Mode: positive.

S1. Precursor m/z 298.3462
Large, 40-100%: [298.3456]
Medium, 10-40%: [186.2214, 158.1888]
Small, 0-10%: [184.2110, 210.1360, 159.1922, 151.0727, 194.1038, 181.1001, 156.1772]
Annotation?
Tentative composition C20H44N+. A better scan would help confirm this. Elutes at 6.3 min.
Peaks:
- 186.2214 = C12H28N+
- 298.3456 = C20H44N+ (precursor)

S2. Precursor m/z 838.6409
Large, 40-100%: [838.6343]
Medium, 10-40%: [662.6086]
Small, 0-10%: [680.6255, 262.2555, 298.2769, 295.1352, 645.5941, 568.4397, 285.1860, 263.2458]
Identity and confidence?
Tentative composition C46H89NNaO10+. Another ion of the same compound would help confirm this. Elutes at 9.8 min.

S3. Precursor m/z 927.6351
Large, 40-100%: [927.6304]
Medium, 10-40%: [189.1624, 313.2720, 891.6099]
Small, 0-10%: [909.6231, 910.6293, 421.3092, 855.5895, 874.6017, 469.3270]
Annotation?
Losses from the precursor: H2O to 909.6231, 2 H2O to 891.6099. Elutes at 7.2 min.

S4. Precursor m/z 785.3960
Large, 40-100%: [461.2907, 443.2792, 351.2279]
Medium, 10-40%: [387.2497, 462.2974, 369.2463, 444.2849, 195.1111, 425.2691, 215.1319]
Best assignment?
Tentative composition C39H61O16+. Likely class: Steroids and steroid derivatives. Elutes at 4.4 min.
Peaks:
- 369.2463 = C17H37O8+
- 425.2691 = C27H37O4+
- 443.2792 = C27H39O5+
- 461.2907 = C27H41O6+
- 462.2974 = C27H42O6+•

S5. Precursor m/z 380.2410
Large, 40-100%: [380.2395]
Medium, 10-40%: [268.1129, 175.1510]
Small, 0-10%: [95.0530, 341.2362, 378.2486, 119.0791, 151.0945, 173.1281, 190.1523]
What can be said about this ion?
Tentative composition C19H35NNaO5+. Another ion of the same compound would help confirm this. Elutes at 6.5 min.

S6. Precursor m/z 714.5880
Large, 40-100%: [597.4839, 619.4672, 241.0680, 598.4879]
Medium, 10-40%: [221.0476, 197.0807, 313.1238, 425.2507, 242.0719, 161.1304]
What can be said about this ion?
Tentative composition C41H80NO8+. Elutes at 10.0 min.

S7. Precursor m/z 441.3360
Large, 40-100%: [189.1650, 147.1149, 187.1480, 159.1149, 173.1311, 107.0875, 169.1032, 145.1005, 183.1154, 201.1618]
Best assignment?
The ion is C29H45O3+. Elutes at 5.7 min.

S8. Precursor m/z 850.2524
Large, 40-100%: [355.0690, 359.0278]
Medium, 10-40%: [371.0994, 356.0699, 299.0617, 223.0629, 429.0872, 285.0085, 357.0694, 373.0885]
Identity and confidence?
Likely siloxane background ion. Elutes at 9.5 min.

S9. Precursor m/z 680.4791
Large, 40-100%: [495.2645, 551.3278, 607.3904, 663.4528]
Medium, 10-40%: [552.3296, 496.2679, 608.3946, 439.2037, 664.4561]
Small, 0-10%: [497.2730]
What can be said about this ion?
[M+NH4]+ of C42H63O4P, probably Tris(2,4-di-tert-butylphenyl)phosphate, CC(C)(C)c1ccc(OP(=O)(Oc2ccc(C(C)(C)C)cc2C(C)(C)C)Oc2ccc(C(C)(C)C)cc2C(C)(C)C)c(C(C)(C)C)c1. Likely class: Organic phosphoric acids and derivatives. Elutes at 10.3 min.
Possible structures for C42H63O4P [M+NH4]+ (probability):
- Tris(2,4-di-tert-butylphenyl)phosphate, CC(C)(C)c1ccc(OP(=O)(Oc2ccc(C(C)(C)C)cc2C(C)(C)C)Oc2ccc(C(C)(C)C)cc2C(C)(C)C)c(C(C)(C)C)c1, p=0.80
- not listed, p=0.20
Peaks:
- 439.2037 = C26H32O4P+
- 495.2645 = C30H40O4P+
- 551.3278 = C34H48O4P+
- 607.3904 = C38H56O4P+ (C4H11N lost)
- 663.4528 = C42H64O4P+ (NH3 lost)

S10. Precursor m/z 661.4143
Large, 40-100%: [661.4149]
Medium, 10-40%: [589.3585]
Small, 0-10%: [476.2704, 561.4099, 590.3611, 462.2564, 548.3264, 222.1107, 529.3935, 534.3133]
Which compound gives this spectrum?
Tentative composition C33H58N4NaO8+. Elutes at 7.1 min.
Possible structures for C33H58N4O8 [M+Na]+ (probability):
- CC(C)CC1NC(=O)C(C(C)C)NC(=O)CC(C)COC(=O)C(CC(C)C)N(C)C(=O)C(C(C)C)NC(=O)C(C(C)C)OC1=O, p=0.38
- Sporidesmolide-I, CC(C)CC1N=C(O)C(C(C)C)N=C(O)C(C(C)C)OC(=O)C(CC(C)C)N(C)C(=O)C(C(C)C)N=C(O)C(C(C)C)OC1=O, p=0.04
- not listed, p=0.58
Peaks:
- 476.2704 = C23H39N3NaO6+
- 548.3264 = C27H47N3NaO7+
- 661.4149 = C33H58N4NaO8+ (precursor)

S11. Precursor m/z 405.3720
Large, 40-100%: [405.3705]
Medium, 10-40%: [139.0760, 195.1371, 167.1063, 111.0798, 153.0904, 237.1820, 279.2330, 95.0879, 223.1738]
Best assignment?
Candidate ion formulas, none certain: C27H49O2+ (score 0.77, explains 59%). If C27H49O2+: assigned ions: 279.2330 C18H31O2+, 195.1371 C12H19O2+, 167.1063 C10H15O2+, 153.0904 C9H13O2+, 139.0760 C8H11O2+, 111.0798 C7H11O+. Elutes at 9.3 min.

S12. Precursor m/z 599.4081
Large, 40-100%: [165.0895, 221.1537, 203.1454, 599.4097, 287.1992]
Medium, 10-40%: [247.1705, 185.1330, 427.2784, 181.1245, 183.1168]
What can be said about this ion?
Not annotated. Elutes at 6.4 min.

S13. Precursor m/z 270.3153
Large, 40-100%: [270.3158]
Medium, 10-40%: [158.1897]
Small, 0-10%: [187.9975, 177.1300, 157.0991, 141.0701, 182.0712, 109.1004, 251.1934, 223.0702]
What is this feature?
The ion is C18H40N+. Elutes at 5.8 min.

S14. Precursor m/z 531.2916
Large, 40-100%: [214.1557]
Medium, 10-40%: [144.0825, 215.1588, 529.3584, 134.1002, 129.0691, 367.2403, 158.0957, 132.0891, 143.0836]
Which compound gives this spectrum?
Small ions: 158.0957 C11H12N+, 129.0691 C10H9+. Elutes at 5.3 min.

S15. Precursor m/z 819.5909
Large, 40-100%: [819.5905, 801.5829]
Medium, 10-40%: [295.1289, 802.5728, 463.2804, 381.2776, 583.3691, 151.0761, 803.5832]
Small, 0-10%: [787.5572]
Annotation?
Losses from the precursor: H2O to 801.5829. Small ions: 151.0761 C9H11O2+. Elutes at 10.0 min.

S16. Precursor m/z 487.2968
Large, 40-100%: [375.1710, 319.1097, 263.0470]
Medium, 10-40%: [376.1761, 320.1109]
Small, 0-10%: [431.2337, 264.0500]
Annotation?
[M+H]+ of C29H43O4P; best candidate, uncertain: CC(C)(C)c1cc2c(c(C(C)(C)C)c1)OP(=O)(O)Oc1c(cc(C(C)(C)C)cc1C(C)(C)C)C2. Likely class: Organic phosphoric acids and derivatives. Elutes at 6.8 min.
Possible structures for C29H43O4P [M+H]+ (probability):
- CC(C)(C)c1cc2c(c(C(C)(C)C)c1)OP(=O)(O)Oc1c(cc(C(C)(C)C)cc1C(C)(C)C)C2, p=0.53
- CC(C)(C)c1ccc2c(C(C)(C)C)c1Cc1c(C(C)(C)C)ccc(c1C(C)(C)C)OP(=O)(O)O2, p=0.04
- COP1(=O)Oc2c(cc(C(C)(C)C)cc2C(C)(C)C)-c2cc(C(C)(C)C)cc(C(C)(C)C)c2O1, p=0.04
- CC(C)(C)c1cc2c(c(C(C)(C)C)c1)Cc1c(cc(C(C)(C)C)cc1C(C)(C)C)OP(=O)(O)O2, p=0.04
- not listed, p=0.35
Peaks:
- 263.0470 = C13H12O4P+
- 319.1097 = C17H20O4P+
- 375.1710 = C21H28O4P+
- 431.2337 = C25H36O4P+ (C4H8 lost)

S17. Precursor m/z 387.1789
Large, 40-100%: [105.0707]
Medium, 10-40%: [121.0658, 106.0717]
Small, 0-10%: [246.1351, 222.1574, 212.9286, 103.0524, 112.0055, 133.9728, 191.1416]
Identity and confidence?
[M+H]+ of C22H26O6, probably Cc1ccc(C2OC3COC(c4ccc(C)cc4)OC3C(C(O)CO)O2)cc1. Elutes at 5.0 min.
Possible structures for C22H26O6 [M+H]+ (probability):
- Cc1ccc(C2OC3COC(c4ccc(C)cc4)OC3C(C(O)CO)O2)cc1, p=0.71
- not listed, p=0.29
Peaks:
- 105.0707 = C8H9+
- 191.1416 = C13H19O+

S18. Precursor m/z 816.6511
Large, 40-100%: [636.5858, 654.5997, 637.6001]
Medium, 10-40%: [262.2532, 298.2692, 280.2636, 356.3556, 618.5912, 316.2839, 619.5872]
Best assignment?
Tentatively the lipid HexCer 40:1;O4 (C46H89NO10, [M+H]+). Elutes at 9.8 min.
Peaks:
- 262.2532 = C18H32N+
- 280.2636 = C18H34NO+
- 316.2839 = C18H38NO3+
- 636.5858 = C44H76O2+•
- 654.5997 = C40H80NO5+

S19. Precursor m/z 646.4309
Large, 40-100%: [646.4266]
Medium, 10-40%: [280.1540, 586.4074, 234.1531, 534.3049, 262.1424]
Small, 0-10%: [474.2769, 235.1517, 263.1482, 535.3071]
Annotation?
Losses from the precursor: C2H4O2 to 586.4074. Elutes at 8.3 min.

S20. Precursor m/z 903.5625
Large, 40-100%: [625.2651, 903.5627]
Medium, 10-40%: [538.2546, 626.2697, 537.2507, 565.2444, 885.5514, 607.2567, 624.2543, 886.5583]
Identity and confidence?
Tentative composition C55H75N4O7+. The call may need more than this one scan. Elutes at 8.0 min.
Possible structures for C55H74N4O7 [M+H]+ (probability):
- C=Cc1c(C)c2cc3nc(c4c5nc(cc6[nH]c(cc1[nH]2)c(C)c6CC)C(C)=C5C(=O)OC4(O)C(=O)OC)C(CCC(=O)OCC=C(C)CCCC(C)CCCC(C)CCCC(C)C)C3C, p=0.11
- not listed, p=0.89
Peaks:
- 537.2507 = C32H33N4O4+
- 565.2444 = C33H33N4O5+
- 607.2567 = C35H35N4O6+
- 624.2543 = C35H36N4O7+•
- 625.2651 = C35H37N4O7+
- 885.5514 = C55H73N4O6+ (H2O lost)
- 886.5583 = C55H74N4O6+•
- 903.5627 = C55H75N4O7+ (precursor)

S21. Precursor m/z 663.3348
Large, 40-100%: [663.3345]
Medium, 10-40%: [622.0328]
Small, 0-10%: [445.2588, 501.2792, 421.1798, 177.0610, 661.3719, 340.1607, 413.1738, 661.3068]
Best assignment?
Tentative composition C33H52NaO12+. Elutes at 4.7 min.

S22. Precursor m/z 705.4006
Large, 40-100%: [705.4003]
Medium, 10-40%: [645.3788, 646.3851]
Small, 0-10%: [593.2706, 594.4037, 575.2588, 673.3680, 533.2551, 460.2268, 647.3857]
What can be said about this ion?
C43H53N4O5+; most likely C43H52N4O5 as [M+H]+. No structure assigned. Elutes at 9.4 min.
Peaks:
- 460.2268 = C32H30NO2+
- 533.2551 = C33H33N4O3+
- 645.3788 = C41H49N4O3+ (C2H4O2 lost)
- 705.4003 = C43H53N4O5+ (precursor)

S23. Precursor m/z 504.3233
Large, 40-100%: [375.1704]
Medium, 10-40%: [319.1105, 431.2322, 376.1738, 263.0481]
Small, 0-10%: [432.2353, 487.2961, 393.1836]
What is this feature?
[M+NH4]+ of C29H43O4P; best candidate, uncertain: CC(C)(C)c1cc2c(c(C(C)(C)C)c1)OP(=O)(O)Oc1c(cc(C(C)(C)C)cc1C(C)(C)C)C2. Elutes at 6.9 min.
Possible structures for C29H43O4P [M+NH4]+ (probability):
- CC(C)(C)c1cc2c(c(C(C)(C)C)c1)OP(=O)(O)Oc1c(cc(C(C)(C)C)cc1C(C)(C)C)C2, p=0.61
- not listed, p=0.39
Peaks:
- 319.1105 = C17H20O4P+
- 375.1704 = C21H28O4P+
- 431.2322 = C25H36O4P+ (C4H11N lost)
- 487.2961 = C29H44O4P+ (NH3 lost)

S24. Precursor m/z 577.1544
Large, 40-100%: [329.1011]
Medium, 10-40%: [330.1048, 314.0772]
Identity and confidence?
C27H29O14+; most likely C27H28O14 as [M+H]+. No structure assigned. Elutes at 4.4 min.
Peaks:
- 314.0772 = C17H14O6+•
- 329.1011 = C18H17O6+

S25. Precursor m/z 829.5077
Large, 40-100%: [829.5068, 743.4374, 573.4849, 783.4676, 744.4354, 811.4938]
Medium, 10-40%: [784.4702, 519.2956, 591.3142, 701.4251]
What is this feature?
Losses from the precursor: H2O to 811.4938, C2H6O to 783.4676. Elutes at 7.8 min.

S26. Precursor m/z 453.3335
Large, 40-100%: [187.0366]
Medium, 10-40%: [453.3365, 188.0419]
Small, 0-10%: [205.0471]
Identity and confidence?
Tentative composition C28H46NaO3+. Elutes at 9.2 min.
Possible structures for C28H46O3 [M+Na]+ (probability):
- Cc1c(O)cc2c(c1C=O)OC(C)(CCCC(C)CCCC(C)CCCC(C)C)CC2, p=0.11
- Cc1cc(O)c(C=O)c2c1OC(C)(CCCC(C)CCCC(C)CCCC(C)C)CC2, p=0.10
- CC(=O)c1c(O)ccc2c1OC(C)(CCCC(C)CCCC(C)CCCC(C)C)CC2, p=0.06
- CC(=O)c1cc2c(cc1O)OC(C)(CCCC(C)CCCC(C)CCCC(C)C)CC2, p=0.04
- not listed, p=0.69
Peaks:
- 187.0366 = C9H8NaO3+
- 453.3365 = C28H46NaO3+ (precursor)

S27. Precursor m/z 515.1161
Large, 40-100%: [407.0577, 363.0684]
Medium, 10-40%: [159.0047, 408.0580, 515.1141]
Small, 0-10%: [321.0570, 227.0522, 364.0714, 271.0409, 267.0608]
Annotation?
C23H24NaO12+; most likely C23H24O12 as [M+Na]+. No structure assigned. Elutes at 4.3 min.
Peaks:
- 159.0047 = C7H4NaO3+
- 227.0522 = C8H12NaO6+
- 267.0608 = C14H12NaO4+
- 271.0409 = C9H12NaO8+
- 321.0570 = C13H14NaO8+
- 515.1141 = C23H24NaO12+ (precursor)

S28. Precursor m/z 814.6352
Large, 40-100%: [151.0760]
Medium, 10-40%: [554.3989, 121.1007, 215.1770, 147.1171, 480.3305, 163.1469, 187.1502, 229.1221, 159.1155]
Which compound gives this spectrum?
Small ions: 151.0760 C9H11O2+, 147.1171 C11H15+, 121.1007 C9H13+. Elutes at 10.0 min.

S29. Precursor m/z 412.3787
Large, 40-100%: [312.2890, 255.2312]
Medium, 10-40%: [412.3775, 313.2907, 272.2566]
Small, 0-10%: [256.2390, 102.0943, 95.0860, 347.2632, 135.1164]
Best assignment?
C25H50NO3+; most likely C25H49NO3 as [M+H]+. No structure assigned. Elutes at 6.2 min.
Possible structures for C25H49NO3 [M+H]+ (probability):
- CCCCCCCCCCCCCC(=O)OCCN1C(C)(C)CC(O)CC1(C)C (in silico), p=0.20
- not listed, p=0.80
Peaks:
- 95.0860 = C7H11+
- 135.1164 = C10H15+
- 255.2312 = C16H31O2+
- 272.2566 = C16H34NO2+
- 312.2890 = C19H38NO2+
- 412.3775 = C25H50NO3+ (precursor)

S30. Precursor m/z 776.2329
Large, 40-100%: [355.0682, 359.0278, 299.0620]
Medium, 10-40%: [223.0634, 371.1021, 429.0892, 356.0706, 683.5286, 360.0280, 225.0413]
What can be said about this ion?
Likely siloxane background ion. Elutes at 9.1 min.

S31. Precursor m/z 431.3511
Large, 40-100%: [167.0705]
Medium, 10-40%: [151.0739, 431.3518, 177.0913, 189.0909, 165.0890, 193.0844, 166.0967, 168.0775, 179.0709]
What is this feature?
Tentative composition C28H47O3+. Elutes at 9.0 min.
Peaks:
- 167.0705 = C9H11O3+
- 168.0775 = C9H12O3+•
- 177.0913 = C11H13O2+
- 179.0709 = C10H11O3+
- 189.0909 = C12H13O2+
- 193.0844 = C11H13O3+
- 431.3518 = C28H47O3+ (precursor)

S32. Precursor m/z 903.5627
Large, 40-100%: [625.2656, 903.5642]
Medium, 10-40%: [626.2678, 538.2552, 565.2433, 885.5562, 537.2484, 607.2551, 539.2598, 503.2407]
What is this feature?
Tentative composition C55H75N4O7+. The call may need more than this one scan. Elutes at 8.6 min.
Possible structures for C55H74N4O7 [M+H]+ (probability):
- C=Cc1c(C)c2cc3nc(c4c5nc(cc6[nH]c(cc1[nH]2)c(C)c6CC)C(C)=C5C(=O)OC4(O)C(=O)OC)C(CCC(=O)OCC=C(C)CCCC(C)CCCC(C)CCCC(C)C)C3C, p=0.11
- not listed, p=0.89
Peaks:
- 537.2484 = C32H33N4O4+
- 565.2433 = C33H33N4O5+
- 607.2551 = C35H35N4O6+
- 625.2656 = C35H37N4O7+
- 885.5562 = C55H73N4O6+ (H2O lost)
- 903.5642 = C55H75N4O7+ (precursor)

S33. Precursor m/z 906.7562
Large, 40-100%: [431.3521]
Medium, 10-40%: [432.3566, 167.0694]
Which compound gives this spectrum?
Tentative composition C58H100NO6+. A better scan would help confirm this. Elutes at 9.2 min.
Peaks:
- 167.0694 = C9H11O3+
- 431.3521 = C28H47O3+

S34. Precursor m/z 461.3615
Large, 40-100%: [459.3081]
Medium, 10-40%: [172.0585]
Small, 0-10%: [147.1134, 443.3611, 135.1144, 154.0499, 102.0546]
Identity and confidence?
Tentative composition C29H49O4+. Some main peaks are unassigned, so the spectrum may be mixed. Elutes at 7.5 min.

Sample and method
Organism or sample type: Acer (maple)
Acquired on: maXis
Method: maXis Q-TOF, C18, positive ESI
Material: maple leaves
Extract: DCM:MeOH 2:1
Title: 3DAtta texana fungus garden
Tags: Atta texana, Fungus-growing Atta texana
